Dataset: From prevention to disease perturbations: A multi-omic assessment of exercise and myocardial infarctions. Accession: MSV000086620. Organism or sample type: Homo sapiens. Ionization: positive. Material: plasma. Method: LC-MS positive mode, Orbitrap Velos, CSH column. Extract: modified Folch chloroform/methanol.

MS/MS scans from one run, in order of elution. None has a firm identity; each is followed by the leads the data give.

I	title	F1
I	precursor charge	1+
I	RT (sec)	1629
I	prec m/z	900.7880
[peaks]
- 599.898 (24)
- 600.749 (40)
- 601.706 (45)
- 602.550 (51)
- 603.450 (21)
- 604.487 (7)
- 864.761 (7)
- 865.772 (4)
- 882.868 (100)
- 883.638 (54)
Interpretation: Ion formula probably C57H104NO6+. The selected precursor is its M+2 isotope peak.

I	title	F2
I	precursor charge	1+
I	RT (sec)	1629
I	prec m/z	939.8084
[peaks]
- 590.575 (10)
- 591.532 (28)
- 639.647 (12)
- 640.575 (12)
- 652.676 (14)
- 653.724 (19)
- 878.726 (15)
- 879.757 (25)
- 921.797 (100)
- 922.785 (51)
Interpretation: Ion formula probably C59H107N2O6+. This ion alone may not settle the call.
Assigned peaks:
652.676 = C46H86N+
879.757 = C56H99N2O5+
921.797 = C59H105N2O5+
922.785 = C59H104NO6+

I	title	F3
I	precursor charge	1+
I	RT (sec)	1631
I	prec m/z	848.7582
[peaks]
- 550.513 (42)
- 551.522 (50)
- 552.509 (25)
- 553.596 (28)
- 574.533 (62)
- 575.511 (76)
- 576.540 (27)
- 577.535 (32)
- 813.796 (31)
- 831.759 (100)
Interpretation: Ion formula probably C53H100NO6+. The selected precursor is its M+2 isotope peak.

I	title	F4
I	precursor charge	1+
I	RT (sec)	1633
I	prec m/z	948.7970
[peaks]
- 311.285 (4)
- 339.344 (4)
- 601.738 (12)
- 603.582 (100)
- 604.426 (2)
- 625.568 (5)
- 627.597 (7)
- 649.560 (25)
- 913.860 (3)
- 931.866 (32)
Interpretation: Ion formula probably C61H106NO6+. This scan alone may not settle the call.

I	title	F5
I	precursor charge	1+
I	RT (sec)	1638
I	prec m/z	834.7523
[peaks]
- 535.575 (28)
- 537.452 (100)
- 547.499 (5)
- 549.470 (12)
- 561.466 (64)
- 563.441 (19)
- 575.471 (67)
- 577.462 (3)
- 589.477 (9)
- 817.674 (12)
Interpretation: Ion formula probably C52H100NO6+.

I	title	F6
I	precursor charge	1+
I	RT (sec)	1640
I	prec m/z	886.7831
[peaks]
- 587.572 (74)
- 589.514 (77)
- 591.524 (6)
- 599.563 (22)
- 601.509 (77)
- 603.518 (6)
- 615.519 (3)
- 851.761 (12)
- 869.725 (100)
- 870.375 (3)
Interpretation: Ion formula C56H104NO6+; adduct and structure open. This scan alone may not settle the call.

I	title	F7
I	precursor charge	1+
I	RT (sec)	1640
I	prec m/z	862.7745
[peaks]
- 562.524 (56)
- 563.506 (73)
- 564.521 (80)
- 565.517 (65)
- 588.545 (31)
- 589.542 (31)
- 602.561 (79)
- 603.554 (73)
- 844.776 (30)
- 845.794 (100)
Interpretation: Ion formula probably C54H102NO6+. The selected precursor is its M+2 isotope peak.

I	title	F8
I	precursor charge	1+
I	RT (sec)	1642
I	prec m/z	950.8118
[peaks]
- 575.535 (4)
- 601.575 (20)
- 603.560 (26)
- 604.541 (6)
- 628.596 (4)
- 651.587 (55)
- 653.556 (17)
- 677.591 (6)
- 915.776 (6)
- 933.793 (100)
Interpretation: Ion formula probably C61H108NO6+. Likely class: Glycerolipids.
Assigned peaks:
601.575 = C37H77O5+
603.560 = C39H73NO3+•
915.776 = C61H103O5+
933.793 = C61H105O6+
